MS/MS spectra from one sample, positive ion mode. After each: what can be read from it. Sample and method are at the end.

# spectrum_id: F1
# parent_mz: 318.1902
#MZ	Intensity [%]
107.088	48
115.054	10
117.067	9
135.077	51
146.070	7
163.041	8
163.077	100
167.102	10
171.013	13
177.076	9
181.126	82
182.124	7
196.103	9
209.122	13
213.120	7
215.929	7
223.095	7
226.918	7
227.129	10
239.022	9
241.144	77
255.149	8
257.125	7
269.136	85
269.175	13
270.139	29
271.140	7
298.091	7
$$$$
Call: Composition C15H28NO6+; not identified further. A better scan would help confirm this. RT = 340 s

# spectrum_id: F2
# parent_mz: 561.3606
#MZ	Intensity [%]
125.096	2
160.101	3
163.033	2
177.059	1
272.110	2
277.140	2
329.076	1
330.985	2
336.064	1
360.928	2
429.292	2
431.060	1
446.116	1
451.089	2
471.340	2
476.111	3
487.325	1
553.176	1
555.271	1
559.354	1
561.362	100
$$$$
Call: Tentative composition C27H54NaO10+. Another ion of the same compound would help confirm this. RT = 333 s

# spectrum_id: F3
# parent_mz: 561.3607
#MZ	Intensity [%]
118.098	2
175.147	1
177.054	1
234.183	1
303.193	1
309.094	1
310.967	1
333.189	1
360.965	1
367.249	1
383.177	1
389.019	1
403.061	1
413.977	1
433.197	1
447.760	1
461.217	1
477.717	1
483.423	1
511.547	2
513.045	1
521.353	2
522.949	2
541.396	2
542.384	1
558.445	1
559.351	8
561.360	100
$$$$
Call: Tentative composition C27H54NaO10+. Another ion of the same compound would help confirm this. RT = 330 s

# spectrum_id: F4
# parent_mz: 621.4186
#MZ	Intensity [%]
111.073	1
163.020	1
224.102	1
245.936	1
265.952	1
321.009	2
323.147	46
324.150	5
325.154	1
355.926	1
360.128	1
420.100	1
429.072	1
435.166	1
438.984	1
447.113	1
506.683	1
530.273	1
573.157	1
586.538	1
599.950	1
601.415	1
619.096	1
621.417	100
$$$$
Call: Composition C30H62NaO11+; not identified further. Another ion of the same compound would help confirm this. RT = 348 s

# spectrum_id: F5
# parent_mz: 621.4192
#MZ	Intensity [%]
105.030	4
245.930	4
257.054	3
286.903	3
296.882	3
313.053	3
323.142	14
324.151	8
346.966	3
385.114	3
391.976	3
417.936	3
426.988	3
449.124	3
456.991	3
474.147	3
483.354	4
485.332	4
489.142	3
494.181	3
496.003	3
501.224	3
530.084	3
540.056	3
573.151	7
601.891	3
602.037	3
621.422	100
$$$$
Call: Composition C30H62NaO11+; not identified further. Another ion of the same compound would help confirm this. RT = 347 s

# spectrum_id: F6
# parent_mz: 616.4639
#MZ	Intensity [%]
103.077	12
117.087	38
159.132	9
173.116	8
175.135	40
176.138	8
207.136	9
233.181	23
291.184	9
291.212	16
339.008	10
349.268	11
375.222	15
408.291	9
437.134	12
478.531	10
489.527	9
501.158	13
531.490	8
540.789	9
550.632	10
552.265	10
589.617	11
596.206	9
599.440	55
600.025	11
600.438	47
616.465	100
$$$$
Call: Tentative composition C30H66NO11+. Another ion of the same compound would help confirm this. RT = 351 s

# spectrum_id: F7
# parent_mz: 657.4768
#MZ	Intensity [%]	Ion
117.091	100	C6H13O2+
165.051	6
175.105	9
175.132	58	C9H19O3+
177.001	5	C5H5O7+
177.149	11	C9H21O3+
178.020	7
223.123	9
225.018	5
233.176	41
247.008	13
269.169	5
271.109	11
291.208	9	C22H27+
327.915	8
333.202	5
349.269	11
367.178	6
436.179	6
480.720	6
483.346	7
503.793	6
517.146	7
559.051	14
588.237	12
615.003	12
630.031	8
655.282	7
$$$$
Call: [M+H]+ of C33H68O12; a weak lead is PPG (11), CC(O)COC(C)COC(C)COC(C)COC(C)COC(C)COC(C)COC(C)COC(C)COC(C)COC(C)CO or something close to it. RT = 379 s.
Chance of each structure for C33H68O12 [M+H]+: PPG (11), CC(O)COC(C)COC(C)COC(C)COC(C)COC(C)COC(C)COC(C)COC(C)COC(C)COC(C)CO (43%); none of these (57%)

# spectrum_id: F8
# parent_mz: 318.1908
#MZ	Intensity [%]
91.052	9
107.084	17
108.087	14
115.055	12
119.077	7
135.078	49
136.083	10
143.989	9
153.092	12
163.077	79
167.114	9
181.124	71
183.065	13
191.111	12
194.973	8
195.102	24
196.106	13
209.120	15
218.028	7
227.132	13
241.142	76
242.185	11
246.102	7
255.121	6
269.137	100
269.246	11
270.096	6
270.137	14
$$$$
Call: Composition C15H28NO6+; not identified further. A better scan would help confirm this. RT = 342 s

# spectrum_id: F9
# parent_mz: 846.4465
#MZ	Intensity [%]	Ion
119.085	17	C9H11+
135.080	9	C9H11O+
233.075	3
281.137	5	C15H21O5+
300.108	3
415.211	27	C24H31O6+
416.218	7
432.240	3
434.186	7
437.193	100	C26H29O6+
438.198	8
$$$$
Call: [2M+NH4]+ of C24H30O6; a weak lead is Dimethyldibenzylidene sorbitol, Cc1ccc(C2OC3COC(c4ccc(C)c(C)c4)OC3C(C(O)CO)O2)cc1C or something close to it. Another ion of the same compound would help confirm this. RT = 369 s

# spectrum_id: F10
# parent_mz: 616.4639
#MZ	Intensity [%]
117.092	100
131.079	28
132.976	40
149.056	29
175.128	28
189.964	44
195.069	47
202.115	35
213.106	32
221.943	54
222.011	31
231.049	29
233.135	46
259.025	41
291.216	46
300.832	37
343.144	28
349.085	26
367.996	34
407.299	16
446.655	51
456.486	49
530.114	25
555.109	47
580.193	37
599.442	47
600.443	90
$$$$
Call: Tentative composition C30H66NO11+. A better scan would help confirm this. Some main peaks are unassigned, so the spectrum may be mixed. RT = 349 s

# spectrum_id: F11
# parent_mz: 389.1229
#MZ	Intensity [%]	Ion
115.083	3
162.069	3
165.054	3	C9H9O3+
169.016	9
196.979	3
197.004	7
215.025	3
288.086	3
291.038	3
294.881	3
313.205	4
326.037	3
328.002	3
328.094	4
331.088	4
341.067	14	C18H13O7+
342.010	3
342.070	5
343.061	6
356.094	6
358.063	3
359.074	39	C18H15O8+
359.791	3
360.082	11
373.088	4	C19H17O8+
374.099	13
387.212	3
389.122	100	C20H21O8+ precursor
$$$$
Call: [M+H]+ of C20H20O8; a weak lead is 5-Demethylnobiletin, COc1ccc(-c2cc(=O)c3c(O)c(OC)c(OC)c(OC)c3o2)cc1OC or something close to it. RT = 364 s.
Chance of each structure for C20H20O8 [M+H]+: 5-Demethylnobiletin, COc1ccc(-c2cc(=O)c3c(O)c(OC)c(OC)c(OC)c3o2)cc1OC (22%); UNII-8YB4C23QVN, COc1ccc(-c2cc(=O)c3c(OC)c(OC)c(O)c(OC)c3o2)cc1OC (9%); none of these (69%)

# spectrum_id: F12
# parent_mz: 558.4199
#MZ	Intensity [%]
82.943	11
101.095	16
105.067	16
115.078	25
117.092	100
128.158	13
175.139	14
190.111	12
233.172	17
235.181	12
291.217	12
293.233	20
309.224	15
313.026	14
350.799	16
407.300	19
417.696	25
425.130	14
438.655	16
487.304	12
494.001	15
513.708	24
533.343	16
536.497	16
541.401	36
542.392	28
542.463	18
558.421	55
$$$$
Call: Tentative composition C27H60NO10+. Another ion of the same compound would help confirm this. Some main peaks are unassigned, so the spectrum may be mixed. RT = 321 s

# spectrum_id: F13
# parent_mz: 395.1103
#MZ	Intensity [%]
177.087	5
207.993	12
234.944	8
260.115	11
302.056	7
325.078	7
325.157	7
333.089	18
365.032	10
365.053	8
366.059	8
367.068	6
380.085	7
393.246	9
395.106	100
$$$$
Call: Tentative composition C20H20NaO7+. A better scan would help confirm this. RT = 341 s

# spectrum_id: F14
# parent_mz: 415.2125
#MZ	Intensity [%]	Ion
91.055	13	C7H7+
103.051	8
107.082	5
111.041	4
115.049	5
119.085	100	C9H11+
120.091	17
130.058	6
133.062	15
135.074	14
145.026	4
171.120	4
191.019	3
207.014	3
207.188	9
209.192	4
229.040	5
229.066	4
239.162	3
281.143	4
324.120	5
346.117	4
354.202	4
355.120	4
356.228	5
374.042	4
378.887	5
413.249	7
$$$$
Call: Tentative composition C24H31O6+. RT = 376 s

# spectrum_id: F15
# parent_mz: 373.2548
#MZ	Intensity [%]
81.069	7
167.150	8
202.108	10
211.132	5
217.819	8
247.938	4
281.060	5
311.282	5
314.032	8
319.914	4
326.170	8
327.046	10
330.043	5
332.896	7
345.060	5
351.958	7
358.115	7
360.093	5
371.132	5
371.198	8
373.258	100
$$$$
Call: Tentative composition C18H38NaO6+. Another ion of the same compound would help confirm this. RT = 321 s

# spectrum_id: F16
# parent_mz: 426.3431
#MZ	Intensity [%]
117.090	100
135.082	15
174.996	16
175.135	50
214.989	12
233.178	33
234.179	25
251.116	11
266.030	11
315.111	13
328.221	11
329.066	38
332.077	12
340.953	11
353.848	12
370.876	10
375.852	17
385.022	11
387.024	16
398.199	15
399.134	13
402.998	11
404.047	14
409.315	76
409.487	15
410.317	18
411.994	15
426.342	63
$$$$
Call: Tentative composition C21H48NO7+. Another ion of the same compound would help confirm this. RT = 358 s

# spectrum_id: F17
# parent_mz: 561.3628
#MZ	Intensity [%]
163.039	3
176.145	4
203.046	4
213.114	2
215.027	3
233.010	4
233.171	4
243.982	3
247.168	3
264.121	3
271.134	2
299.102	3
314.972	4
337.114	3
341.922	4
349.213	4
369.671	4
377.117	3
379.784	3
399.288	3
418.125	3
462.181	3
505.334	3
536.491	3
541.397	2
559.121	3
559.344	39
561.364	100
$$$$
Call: Tentative composition C27H54NaO10+. Another ion of the same compound would help confirm this. RT = 329 s

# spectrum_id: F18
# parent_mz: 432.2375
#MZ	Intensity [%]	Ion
99.042	7
106.094	8
107.069	7	C4H11O3+
107.086	9	C8H11+
119.085	100	C9H11+
120.089	10
132.028	8	C4H6NO4+
135.079	76	C9H11O+
136.084	11
143.004	8
147.066	10
161.027	8
161.096	12	C11H13O+
175.042	13
233.076	7
253.076	8
265.084	8
281.133	15
300.107	12
310.139	8
321.118	7
367.127	7
367.168	13
415.108	7
415.213	64	C24H31O6+
416.218	18
429.279	11
430.276	12
$$$$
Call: Tentative composition C24H34NO6+. A better scan would help confirm this. RT = 369 s

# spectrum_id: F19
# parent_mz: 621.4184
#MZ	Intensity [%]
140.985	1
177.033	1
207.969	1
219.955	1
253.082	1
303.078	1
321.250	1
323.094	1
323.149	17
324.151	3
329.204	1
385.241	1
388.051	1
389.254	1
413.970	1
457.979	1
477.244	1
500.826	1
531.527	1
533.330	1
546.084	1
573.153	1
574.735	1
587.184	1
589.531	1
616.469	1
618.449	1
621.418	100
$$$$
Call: Composition C30H62NaO11+; not identified further. Another ion of the same compound would help confirm this. RT = 349 s

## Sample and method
Organism or sample type: Citrus sinensis
MS platform: maXis 4G
This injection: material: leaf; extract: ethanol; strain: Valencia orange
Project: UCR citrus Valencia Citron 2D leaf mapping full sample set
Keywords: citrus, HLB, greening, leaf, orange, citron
